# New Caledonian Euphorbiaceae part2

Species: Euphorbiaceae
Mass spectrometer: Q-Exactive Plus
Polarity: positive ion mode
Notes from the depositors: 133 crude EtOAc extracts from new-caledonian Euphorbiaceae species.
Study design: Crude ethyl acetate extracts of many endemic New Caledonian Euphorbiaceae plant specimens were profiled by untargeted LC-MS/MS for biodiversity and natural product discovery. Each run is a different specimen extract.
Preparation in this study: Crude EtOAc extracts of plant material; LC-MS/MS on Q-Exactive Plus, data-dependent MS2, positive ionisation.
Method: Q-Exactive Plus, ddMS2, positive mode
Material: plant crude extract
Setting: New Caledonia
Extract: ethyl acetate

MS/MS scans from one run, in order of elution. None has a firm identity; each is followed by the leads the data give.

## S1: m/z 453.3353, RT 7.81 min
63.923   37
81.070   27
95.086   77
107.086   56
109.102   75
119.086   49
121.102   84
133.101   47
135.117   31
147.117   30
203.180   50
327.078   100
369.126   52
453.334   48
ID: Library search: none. No formula scored well. Fragments with one fitting formula: 109.102 C8H13+, 107.086 C8H11+, 95.086 C7H11+.

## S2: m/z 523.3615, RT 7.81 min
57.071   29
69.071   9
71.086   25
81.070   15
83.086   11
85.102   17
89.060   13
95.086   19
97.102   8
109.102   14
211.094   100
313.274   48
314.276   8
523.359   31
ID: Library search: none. No formula scored well. Fragments with one fitting formula: 95.086 C7H11+, 85.102 C6H13+, 81.070 C6H9+.

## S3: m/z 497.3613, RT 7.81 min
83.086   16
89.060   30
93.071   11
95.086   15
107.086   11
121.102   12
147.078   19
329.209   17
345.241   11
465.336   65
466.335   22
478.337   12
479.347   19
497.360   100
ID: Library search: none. No formula scored well. Fragments with one fitting formula: 95.086 C7H11+, 93.071 C7H9+, 83.086 C6H11+.

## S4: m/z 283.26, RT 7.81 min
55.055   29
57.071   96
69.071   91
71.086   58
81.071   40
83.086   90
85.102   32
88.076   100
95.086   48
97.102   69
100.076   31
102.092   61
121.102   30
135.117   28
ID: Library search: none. No formula scored well. Fragments with one fitting formula: 83.086 C6H11+.

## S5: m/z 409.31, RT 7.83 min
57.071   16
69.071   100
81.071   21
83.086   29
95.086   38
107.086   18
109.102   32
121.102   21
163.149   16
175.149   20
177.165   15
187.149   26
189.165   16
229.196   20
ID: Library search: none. No formula scored well. Fragments with one fitting formula: 163.149 C12H19+.

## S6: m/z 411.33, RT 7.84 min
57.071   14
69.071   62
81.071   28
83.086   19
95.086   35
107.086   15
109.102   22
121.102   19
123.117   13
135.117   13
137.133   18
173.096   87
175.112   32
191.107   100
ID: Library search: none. No formula scored well. Fragments with one fitting formula: 109.102 C8H13+, 95.086 C7H11+, 81.071 C6H9+.

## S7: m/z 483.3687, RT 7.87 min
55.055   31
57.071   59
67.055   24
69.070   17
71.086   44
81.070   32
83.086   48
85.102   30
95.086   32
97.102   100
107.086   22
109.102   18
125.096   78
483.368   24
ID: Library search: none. No formula scored well. Fragments with one fitting formula: 125.096 C8H13O+, 97.102 C7H13+, 83.086 C6H11+.

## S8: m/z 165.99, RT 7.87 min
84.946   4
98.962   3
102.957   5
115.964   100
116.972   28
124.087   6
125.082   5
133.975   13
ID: Likely inorganic or metal-containing ion.

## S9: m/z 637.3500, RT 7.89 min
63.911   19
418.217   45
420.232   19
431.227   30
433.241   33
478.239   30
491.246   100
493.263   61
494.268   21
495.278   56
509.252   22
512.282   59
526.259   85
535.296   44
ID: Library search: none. No formula scored well.

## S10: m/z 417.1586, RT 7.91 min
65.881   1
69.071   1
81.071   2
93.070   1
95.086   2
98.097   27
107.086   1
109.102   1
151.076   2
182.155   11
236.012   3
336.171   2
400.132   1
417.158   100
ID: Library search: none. No formula scored well. Fragments with one fitting formula: 151.076 C9H11O2+, 107.086 C8H11+, 81.071 C6H9+.

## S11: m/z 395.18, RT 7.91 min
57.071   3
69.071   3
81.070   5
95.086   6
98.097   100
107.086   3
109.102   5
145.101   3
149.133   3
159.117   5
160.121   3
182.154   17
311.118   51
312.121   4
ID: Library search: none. No formula scored well. Fragments with one fitting formula: 98.097 C6H12N+, 95.086 C7H11+, 81.070 C6H9+.

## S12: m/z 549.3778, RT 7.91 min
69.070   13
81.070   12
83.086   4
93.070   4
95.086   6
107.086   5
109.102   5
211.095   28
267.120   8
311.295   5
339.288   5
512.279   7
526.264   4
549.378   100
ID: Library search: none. No formula scored well. Fragments with one fitting formula: 95.086 C7H11+, 81.070 C6H9+, 69.070 C5H9+.

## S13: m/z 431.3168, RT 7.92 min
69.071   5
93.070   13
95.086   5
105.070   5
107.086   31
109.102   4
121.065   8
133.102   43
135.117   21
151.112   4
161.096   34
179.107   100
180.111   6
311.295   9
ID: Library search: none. No formula scored well. Fragments with one fitting formula: 135.117 C10H15+, 133.102 C10H13+, 107.086 C8H11+.

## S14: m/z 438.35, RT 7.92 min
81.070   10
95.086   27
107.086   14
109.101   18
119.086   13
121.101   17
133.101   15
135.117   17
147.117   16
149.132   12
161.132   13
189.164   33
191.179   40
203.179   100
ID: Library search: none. No formula scored well. Fragments with one fitting formula: 135.117 C10H15+, 109.101 C8H13+, 95.086 C7H11+.

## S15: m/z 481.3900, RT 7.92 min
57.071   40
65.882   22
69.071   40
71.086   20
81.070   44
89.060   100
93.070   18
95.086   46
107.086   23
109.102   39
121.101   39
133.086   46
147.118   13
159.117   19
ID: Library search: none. No formula scored well. Fragments with one fitting formula: 133.086 C6H13O3+, 95.086 C7H11+, 89.060 C4H9O2+.

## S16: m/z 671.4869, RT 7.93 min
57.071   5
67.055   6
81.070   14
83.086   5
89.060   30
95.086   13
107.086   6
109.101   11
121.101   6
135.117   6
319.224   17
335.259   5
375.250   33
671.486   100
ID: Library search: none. No formula scored well. Fragments with one fitting formula: 95.086 C7H11+, 89.060 C4H9O2+, 81.070 C6H9+.

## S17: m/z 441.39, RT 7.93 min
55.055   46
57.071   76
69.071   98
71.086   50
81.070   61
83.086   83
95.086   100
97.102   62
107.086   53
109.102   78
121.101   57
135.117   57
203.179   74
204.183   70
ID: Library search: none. No formula scored well. Fragments with one fitting formula: 95.086 C7H11+, 83.086 C6H11+, 69.071 C5H9+.

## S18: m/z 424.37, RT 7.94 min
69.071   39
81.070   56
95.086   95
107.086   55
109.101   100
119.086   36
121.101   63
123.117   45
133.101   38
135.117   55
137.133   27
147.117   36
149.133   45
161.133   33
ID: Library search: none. No formula scored well. Fragments with one fitting formula: 109.101 C8H13+, 95.086 C7H11+, 81.070 C6H9+.

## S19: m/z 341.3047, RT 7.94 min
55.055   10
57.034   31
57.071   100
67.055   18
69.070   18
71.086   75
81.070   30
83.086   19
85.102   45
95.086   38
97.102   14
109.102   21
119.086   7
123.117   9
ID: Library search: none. No formula scored well. Fragments with one fitting formula: 95.086 C7H11+, 85.102 C6H13+, 71.086 C5H11+.

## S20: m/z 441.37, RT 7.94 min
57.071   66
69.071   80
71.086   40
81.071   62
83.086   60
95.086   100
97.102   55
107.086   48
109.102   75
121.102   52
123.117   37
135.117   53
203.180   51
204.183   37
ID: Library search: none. No formula scored well. Fragments with one fitting formula: 109.102 C8H13+, 95.086 C7H11+, 81.071 C6H9+.

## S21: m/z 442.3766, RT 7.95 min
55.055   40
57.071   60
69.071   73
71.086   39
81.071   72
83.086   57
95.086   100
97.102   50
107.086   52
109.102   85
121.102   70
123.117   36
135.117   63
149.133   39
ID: Ion C30H49O2+, likely [M+H]+ of C30H48O2; structure open. The selected precursor is its M+1 isotope peak.

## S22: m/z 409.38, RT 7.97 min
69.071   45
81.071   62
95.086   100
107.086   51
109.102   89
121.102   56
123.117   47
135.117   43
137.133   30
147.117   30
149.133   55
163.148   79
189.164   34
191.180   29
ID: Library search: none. No formula scored well. Fragments with one fitting formula: 163.148 C12H19+, 109.102 C8H13+, 95.086 C7H11+.

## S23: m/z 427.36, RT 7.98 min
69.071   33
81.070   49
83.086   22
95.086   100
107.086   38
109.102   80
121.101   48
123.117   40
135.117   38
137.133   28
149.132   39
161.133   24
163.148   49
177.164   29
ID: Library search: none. No formula scored well. Fragments with one fitting formula: 109.102 C8H13+, 95.086 C7H11+, 81.070 C6H9+.

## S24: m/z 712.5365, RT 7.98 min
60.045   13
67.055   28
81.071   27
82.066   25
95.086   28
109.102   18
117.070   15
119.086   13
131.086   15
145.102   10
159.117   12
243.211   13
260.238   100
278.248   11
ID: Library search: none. No formula scored well. Fragments with one fitting formula: 95.086 C7H11+, 82.066 C5H8N+, 81.071 C6H9+.

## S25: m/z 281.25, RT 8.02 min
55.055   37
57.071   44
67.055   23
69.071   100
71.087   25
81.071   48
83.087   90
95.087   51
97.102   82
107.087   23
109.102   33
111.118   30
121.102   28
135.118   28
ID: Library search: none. No formula scored well.

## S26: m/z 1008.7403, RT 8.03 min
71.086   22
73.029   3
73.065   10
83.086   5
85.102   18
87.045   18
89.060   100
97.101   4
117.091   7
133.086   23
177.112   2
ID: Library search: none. No formula scored well. Fragments with one fitting formula: 133.086 C6H13O3+, 89.060 C4H9O2+, 71.086 C5H11+.

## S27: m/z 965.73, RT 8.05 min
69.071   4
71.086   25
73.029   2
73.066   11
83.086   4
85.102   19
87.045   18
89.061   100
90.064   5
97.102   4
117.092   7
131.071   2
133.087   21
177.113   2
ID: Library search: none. No formula scored well. Fragments with one fitting formula: 133.087 C6H13O3+, 117.092 C6H13O2+.

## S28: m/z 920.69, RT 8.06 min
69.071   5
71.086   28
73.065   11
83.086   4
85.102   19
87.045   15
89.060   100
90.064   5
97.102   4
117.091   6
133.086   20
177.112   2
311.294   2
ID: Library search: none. No formula scored well. Fragments with one fitting formula: 133.086 C6H13O3+, 89.060 C4H9O2+, 85.102 C6H13+.

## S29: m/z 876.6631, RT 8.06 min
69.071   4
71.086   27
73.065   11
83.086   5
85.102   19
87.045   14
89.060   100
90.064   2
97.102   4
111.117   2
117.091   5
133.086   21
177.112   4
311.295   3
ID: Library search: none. No formula scored well. Fragments with one fitting formula: 133.086 C6H13O3+, 89.060 C4H9O2+, 85.102 C6H13+.
